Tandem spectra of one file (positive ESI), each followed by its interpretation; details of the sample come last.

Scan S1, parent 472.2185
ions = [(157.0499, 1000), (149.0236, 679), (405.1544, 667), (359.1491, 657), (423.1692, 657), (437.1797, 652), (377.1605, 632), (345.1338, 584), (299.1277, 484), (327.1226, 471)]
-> Fragments with one fitting formula: 157.0499 C7H9O4+. Eluted at 6.9 min.

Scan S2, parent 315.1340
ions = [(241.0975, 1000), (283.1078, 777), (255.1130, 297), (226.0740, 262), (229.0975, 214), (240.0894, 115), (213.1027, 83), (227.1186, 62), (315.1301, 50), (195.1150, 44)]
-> Unknown. Eluted at 6.9 min.

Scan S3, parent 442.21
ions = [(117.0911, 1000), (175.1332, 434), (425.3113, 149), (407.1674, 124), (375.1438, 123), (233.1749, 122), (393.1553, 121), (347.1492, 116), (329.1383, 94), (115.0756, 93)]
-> Fragments with one fitting formula: 117.0911 C6H13O2+, 115.0756 C6H11O2+. Eluted at 7.0 min.

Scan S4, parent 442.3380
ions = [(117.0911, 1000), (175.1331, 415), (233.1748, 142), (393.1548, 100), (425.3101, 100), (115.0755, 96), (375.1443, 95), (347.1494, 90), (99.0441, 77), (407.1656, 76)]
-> Fragments with one fitting formula: 117.0911 C6H13O2+, 115.0755 C6H11O2+, 99.0441 C5H7O2+. Eluted at 7.0 min.

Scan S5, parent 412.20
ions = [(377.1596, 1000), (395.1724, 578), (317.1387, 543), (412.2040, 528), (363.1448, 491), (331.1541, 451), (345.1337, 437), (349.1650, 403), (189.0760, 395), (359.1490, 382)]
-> Not annotated. Eluted at 6.3 min.

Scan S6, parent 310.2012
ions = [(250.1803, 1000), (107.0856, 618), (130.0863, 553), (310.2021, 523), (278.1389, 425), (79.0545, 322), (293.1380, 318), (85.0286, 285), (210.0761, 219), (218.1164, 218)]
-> Fragments with one fitting formula: 130.0863 C6H12NO2+, 107.0856 C8H11+, 85.0286 C4H5O2+, 79.0545 C6H7+. Eluted at 6.5 min.

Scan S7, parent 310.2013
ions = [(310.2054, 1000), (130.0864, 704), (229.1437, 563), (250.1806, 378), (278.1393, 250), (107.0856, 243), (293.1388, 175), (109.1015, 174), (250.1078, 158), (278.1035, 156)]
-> Fragments with one fitting formula: 130.0864 C6H12NO2+, 109.1015 C8H13+, 107.0856 C8H11+. Eluted at 6.4 min.

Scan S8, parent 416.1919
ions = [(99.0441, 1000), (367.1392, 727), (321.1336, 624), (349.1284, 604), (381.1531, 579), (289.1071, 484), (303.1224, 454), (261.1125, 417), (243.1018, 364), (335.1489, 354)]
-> Fragments with one fitting formula: 99.0441 C5H7O2+. Eluted at 6.4 min.

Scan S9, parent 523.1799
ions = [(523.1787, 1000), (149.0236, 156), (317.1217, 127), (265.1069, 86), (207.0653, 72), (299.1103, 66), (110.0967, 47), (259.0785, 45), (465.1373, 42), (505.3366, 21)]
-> Fragments with one fitting formula: 110.0967 C7H12N+. Eluted at 6.7 min.

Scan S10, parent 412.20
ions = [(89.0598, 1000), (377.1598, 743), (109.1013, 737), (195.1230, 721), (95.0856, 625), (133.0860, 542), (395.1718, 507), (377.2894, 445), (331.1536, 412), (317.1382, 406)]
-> Fragments with one fitting formula: 133.0860 C6H13O3+, 109.1013 C8H13+, 95.0856 C7H11+, 89.0598 C4H9O2+. Commonly read as 133.0860 (polyethylene glycol unit), 89.0598 (polyethylene glycol unit), though other structures fit. Eluted at 6.2 min.

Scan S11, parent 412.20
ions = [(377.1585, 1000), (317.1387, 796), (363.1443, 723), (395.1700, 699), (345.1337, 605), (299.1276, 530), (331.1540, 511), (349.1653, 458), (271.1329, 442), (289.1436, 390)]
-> Unknown. Eluted at 6.8 min.

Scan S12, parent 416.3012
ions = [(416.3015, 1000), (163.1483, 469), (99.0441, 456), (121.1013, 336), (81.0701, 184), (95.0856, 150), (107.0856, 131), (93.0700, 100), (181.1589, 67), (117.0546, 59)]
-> Fragments with one fitting formula: 163.1483 C12H19+, 121.1013 C9H13+, 117.0546 C5H9O3+, 107.0856 C8H11+, 99.0441 C5H7O2+, 95.0856 C7H11+, 93.0700 C7H9+, 81.0701 C6H9+. Eluted at 6.6 min.

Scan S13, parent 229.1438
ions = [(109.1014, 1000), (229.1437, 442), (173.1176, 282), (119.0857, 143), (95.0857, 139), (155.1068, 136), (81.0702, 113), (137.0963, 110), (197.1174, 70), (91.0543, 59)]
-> Fragments with one fitting formula: 173.1176 C9H17O3+, 155.1068 C9H15O2+, 137.0963 C9H13O+, 109.1014 C8H13+, 95.0857 C7H11+, 81.0702 C6H9+. Eluted at 6.4 min.

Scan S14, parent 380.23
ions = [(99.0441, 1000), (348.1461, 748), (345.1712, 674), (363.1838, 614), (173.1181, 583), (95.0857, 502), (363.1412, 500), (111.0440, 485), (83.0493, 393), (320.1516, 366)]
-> Fragments with one fitting formula: 111.0440 C6H7O2+, 99.0441 C5H7O2+, 95.0857 C7H11+, 83.0493 C5H7O+. Eluted at 6.5 min.

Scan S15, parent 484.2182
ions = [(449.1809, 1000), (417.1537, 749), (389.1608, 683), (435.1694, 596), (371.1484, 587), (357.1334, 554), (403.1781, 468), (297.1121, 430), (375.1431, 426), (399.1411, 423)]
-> Unassigned. Eluted at 6.5 min.

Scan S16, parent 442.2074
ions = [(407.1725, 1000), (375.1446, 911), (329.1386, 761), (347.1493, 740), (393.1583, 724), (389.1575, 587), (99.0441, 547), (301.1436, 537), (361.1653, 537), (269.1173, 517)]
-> Fragments with one fitting formula: 99.0441 C5H7O2+. Eluted at 6.3 min.

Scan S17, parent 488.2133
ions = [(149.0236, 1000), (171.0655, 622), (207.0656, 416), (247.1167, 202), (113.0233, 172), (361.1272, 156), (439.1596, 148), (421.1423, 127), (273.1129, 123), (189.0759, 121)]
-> Fragments with one fitting formula: 171.0655 C8H11O4+, 113.0233 C5H5O3+. Eluted at 7.0 min.

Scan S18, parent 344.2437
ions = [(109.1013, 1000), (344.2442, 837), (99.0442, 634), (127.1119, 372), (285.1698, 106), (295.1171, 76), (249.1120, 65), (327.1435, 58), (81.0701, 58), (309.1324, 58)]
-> Fragments with one fitting formula: 127.1119 C8H15O+, 109.1013 C8H13+, 99.0442 C5H7O2+, 81.0701 C6H9+. Eluted at 6.6 min.

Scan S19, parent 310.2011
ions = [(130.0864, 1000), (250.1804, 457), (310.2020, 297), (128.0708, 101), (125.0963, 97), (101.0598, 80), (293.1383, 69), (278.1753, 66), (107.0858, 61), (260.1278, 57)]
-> Fragments with one fitting formula: 130.0864 C6H12NO2+, 128.0708 C6H10NO2+, 125.0963 C8H13O+, 107.0858 C8H11+, 101.0598 C5H9O2+. Eluted at 6.2 min.

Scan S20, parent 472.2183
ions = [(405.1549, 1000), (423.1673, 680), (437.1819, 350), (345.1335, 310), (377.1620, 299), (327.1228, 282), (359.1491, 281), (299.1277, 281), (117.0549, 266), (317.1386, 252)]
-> Fragments with one fitting formula: 117.0549 C5H9O3+. Eluted at 6.8 min.

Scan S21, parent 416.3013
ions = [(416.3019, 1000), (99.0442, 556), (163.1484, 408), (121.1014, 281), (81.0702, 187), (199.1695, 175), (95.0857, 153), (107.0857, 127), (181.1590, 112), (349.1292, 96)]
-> Fragments with one fitting formula: 163.1484 C12H19+, 121.1014 C9H13+, 107.0857 C8H11+, 99.0442 C5H7O2+, 95.0857 C7H11+, 81.0702 C6H9+. Eluted at 6.8 min.

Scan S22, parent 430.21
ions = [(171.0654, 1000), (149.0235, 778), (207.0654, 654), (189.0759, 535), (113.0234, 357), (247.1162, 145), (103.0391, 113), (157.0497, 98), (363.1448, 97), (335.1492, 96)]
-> Fragments with one fitting formula: 171.0654 C8H11O4+, 157.0497 C7H9O4+, 113.0234 C5H5O3+, 103.0391 C4H7O3+. Eluted at 6.5 min.

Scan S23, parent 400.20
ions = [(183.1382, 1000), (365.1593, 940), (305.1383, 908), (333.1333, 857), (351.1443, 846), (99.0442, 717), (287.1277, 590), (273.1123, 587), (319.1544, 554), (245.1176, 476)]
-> Fragments with one fitting formula: 99.0442 C5H7O2+. Eluted at 6.8 min.

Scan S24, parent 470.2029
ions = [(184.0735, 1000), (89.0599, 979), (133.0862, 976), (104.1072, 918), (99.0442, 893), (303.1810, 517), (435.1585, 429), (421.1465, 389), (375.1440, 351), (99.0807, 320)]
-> Fragments with one fitting formula: 133.0862 C6H13O3+, 104.1072 C5H14NO+, 99.0807 C6H11O+, 99.0442 C5H7O2+, 89.0599 C4H9O2+. Commonly read as 133.0862 (polyethylene glycol unit), 104.1072 (choline), 89.0599 (polyethylene glycol unit), though other structures fit. Eluted at 6.3 min.

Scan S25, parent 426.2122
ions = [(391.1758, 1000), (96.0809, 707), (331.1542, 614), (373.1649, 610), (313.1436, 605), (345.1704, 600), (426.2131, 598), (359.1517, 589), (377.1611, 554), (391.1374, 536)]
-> Fragments with one fitting formula: 96.0809 C6H10N+. Eluted at 6.4 min.

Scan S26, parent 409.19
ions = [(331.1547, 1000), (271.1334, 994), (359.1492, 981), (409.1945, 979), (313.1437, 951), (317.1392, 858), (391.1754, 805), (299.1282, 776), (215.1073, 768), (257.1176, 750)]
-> Reads as calcium adduct ion (CaC17H36NO5Cl+). Estimated probability 0.66. Eluted at 6.8 min.

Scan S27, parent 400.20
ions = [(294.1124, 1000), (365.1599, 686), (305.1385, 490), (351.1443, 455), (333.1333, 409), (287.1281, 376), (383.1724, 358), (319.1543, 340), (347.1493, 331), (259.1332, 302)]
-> Unassigned. Eluted at 6.3 min.

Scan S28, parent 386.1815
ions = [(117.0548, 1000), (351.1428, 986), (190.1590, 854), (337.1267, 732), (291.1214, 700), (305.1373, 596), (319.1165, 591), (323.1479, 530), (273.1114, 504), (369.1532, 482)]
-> Fragments with one fitting formula: 117.0548 C5H9O3+. Eluted at 6.2 min.

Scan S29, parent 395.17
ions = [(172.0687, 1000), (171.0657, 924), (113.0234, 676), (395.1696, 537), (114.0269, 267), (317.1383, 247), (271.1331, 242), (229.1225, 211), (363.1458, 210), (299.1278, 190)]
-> Fragments with one fitting formula: 171.0657 C8H11O4+, 113.0234 C5H5O3+. Eluted at 7.0 min.

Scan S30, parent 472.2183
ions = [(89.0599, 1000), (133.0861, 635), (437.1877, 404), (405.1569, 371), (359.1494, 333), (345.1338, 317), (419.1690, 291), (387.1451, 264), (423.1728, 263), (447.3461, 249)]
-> Fragments with one fitting formula: 133.0861 C6H13O3+, 89.0599 C4H9O2+. Commonly read as 133.0861 (polyethylene glycol unit), 89.0599 (polyethylene glycol unit), though other structures fit. Eluted at 6.2 min.

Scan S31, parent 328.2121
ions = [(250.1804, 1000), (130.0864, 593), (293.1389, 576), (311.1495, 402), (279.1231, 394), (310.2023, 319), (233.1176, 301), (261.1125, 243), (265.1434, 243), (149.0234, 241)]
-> Fragments with one fitting formula: 130.0864 C6H12NO2+. Eluted at 6.3 min.

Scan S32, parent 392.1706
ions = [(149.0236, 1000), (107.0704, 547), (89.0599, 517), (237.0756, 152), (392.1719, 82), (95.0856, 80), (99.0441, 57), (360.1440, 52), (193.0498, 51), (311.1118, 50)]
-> Fragments with one fitting formula: 107.0704 C4H11O3+, 99.0441 C5H7O2+, 95.0856 C7H11+, 89.0599 C4H9O2+. Commonly read as 89.0599 (polyethylene glycol unit), though other structures fit. Eluted at 7.0 min.

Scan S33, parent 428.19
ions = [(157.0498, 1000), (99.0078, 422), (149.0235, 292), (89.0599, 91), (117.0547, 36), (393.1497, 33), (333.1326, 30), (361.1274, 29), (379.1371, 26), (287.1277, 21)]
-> Fragments with one fitting formula: 157.0498 C7H9O4+, 99.0078 C4H3O3+, 89.0599 C4H9O2+. Eluted at 6.5 min.

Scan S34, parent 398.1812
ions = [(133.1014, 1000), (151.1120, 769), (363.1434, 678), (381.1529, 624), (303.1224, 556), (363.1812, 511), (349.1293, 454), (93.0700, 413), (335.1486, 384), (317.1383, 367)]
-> Fragments with one fitting formula: 151.1120 C10H15O+, 133.1014 C10H13+, 93.0700 C7H9+. Eluted at 6.2 min.

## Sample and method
Source given for the study: environmental samples
Acquired on: Q Exactive
Preparation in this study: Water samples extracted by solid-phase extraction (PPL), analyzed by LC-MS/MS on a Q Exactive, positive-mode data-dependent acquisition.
Extract: solid-phase extraction (PPL)
Material: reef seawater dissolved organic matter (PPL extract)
Setting: coral reef, Moorea
Study: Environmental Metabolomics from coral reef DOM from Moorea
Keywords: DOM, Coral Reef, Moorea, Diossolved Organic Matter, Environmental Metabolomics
